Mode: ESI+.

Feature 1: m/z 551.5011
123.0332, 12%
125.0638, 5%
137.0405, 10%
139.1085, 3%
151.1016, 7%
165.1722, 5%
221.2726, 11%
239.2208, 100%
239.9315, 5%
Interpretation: Composition C35H67O4+; not identified further. A better scan would help confirm this. Some main peaks are unassigned, so the spectrum may be mixed. Eluted at 71.2 min.

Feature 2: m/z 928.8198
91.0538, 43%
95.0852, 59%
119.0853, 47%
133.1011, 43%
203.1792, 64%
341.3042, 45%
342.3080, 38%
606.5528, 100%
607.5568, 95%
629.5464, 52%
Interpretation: Best ion formula, uncertain: C59H108NO6+. What was isolated is the M+2 isotope of that ion. Estimated probability 0.78. Eluted at 71.2 min.

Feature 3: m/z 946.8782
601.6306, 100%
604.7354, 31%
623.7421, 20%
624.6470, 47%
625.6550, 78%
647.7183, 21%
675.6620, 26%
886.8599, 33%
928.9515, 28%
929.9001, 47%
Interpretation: Best ion formula, uncertain: C60H116NO6+. Eluted at 71.3 min.

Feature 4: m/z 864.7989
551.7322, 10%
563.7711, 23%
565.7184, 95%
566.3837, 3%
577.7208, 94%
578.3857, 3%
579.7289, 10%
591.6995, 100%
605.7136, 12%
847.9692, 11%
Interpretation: Composition C54H106NO6+; not identified further. A better scan would help confirm this. Eluted at 71.5 min.

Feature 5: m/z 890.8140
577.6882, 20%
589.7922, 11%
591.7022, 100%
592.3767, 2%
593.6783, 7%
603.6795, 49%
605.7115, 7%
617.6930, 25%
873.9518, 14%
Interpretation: Composition C56H108NO6+; not identified further. A better scan would help confirm this. Eluted at 71.5 min.

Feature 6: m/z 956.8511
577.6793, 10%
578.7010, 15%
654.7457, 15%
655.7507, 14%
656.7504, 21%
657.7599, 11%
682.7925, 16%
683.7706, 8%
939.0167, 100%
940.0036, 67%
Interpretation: Best ion formula, uncertain: C61H112NO6+. What was isolated is the M+2 isotope of that ion. Eluted at 71.6 min.

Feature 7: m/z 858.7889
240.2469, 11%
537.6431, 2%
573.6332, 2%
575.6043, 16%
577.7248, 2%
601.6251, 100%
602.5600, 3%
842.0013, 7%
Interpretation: Best ion formula, uncertain: C55H104NO5+. Eluted at 71.6 min.
Assigned peaks: 601.6251 C42H81O+

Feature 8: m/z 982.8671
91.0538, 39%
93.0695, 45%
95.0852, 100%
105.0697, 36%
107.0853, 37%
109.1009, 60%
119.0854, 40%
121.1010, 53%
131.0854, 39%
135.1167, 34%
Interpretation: Best ion formula, uncertain: C63H114NO6+. Eluted at 71.7 min.

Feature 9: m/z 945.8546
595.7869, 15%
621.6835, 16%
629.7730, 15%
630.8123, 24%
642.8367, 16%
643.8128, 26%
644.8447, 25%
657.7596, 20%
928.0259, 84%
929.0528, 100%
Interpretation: Best ion formula, uncertain: C59H113N2O6+. Another ion of the same compound would help confirm this. Eluted at 71.9 min.

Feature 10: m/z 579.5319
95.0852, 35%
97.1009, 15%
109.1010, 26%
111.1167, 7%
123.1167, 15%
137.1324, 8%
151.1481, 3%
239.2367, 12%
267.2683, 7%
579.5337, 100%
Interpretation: Best ion formula, uncertain: C37H71O4+. Eluted at 71.9 min.
Assigned peaks: 95.0852 C7H11+ | 97.1009 C7H13+ | 109.1010 C8H13+ | 111.1167 C8H15+ | 123.1167 C9H15+ | 137.1324 C10H17+ | 151.1481 C11H19+ | 239.2367 C16H31O+ | 267.2683 C18H35O+ | 579.5337 C37H71O4+ (precursor)

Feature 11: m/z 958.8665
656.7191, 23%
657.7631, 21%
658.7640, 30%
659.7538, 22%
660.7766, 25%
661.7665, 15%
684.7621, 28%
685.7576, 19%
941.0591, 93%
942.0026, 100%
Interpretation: Best ion formula, uncertain: C61H114NO6+. What was isolated is the M+2 isotope of that ion. Eluted at 72.1 min.

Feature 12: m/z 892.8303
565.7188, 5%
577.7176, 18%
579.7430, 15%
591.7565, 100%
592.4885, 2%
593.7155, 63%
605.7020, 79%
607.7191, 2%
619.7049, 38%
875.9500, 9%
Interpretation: Best ion formula, uncertain: C56H110NO6+. Eluted at 72.2 min.

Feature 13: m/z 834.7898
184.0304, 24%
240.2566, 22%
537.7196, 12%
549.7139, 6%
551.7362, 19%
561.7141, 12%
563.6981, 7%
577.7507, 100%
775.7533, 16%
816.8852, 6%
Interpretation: Best ion formula, uncertain: C53H104NO5+. A better scan would help confirm this. Eluted at 72.2 min.

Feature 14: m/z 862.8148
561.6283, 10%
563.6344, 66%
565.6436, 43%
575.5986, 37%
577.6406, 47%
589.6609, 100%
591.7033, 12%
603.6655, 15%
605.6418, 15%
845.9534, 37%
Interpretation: Best ion formula, uncertain: C55H108NO5+. A better scan would help confirm this. Estimated probability 0.71. Eluted at 72.4 min.
Assigned peaks: 589.6609 C42H85+

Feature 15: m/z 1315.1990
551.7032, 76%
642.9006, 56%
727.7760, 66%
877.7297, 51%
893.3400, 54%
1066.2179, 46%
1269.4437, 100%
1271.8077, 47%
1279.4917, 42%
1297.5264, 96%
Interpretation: Best ion formula, uncertain: C90H156NO4+. Another ion of the same compound would help confirm this. Some main peaks are unassigned, so the spectrum may be mixed. Eluted at 72.4 min.

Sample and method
Organism: Papio anubis
Acquired on: LTQ Orbitrap Velos (Thermo Scientific)
Material: fetal cardiac tissue
Data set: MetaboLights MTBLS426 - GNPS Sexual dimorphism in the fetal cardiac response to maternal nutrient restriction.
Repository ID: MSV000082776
